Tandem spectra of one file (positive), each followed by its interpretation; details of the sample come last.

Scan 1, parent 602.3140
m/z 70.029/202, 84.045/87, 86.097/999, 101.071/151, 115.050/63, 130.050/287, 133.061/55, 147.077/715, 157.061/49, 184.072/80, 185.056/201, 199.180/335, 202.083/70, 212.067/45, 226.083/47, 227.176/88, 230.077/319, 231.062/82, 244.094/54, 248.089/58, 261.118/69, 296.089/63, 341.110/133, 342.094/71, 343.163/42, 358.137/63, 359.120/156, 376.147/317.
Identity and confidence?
Ion formula probably C25H44N7O10+. This spectrum alone may not be enough to confirm it. It comes off at 42 s.

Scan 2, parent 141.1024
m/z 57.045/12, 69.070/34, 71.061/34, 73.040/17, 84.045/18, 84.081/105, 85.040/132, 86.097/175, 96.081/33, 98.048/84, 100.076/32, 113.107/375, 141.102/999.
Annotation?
Losses from the precursor: CO to 113.107, C4H8 to 85.040. C7H13N2O+; most likely C7H12N2O as [M+H]+. No structure assigned. It comes off at 45 s.

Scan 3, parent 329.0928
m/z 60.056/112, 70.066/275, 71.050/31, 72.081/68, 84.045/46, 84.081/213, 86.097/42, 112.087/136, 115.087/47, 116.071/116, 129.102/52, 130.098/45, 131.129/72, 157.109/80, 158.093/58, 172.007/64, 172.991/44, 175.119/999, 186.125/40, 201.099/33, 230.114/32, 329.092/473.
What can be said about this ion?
Low-mass fragments fit 157.109 C6H13N4O+, 116.071 C5H10NO2+, 112.087 C5H10N3+, 84.081 C5H10N+, 70.066 C4H8N+. No confident formula. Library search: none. It comes off at 49 s.

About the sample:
Species named by the depositors: Bacteria
Mass spectrometer: Q Exactive
Preparation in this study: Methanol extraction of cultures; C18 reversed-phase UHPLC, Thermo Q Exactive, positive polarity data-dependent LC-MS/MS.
Strain: JB182
Study: Cheese culture extracts 20190516
Keywords: cheese, bacteria, siderophore
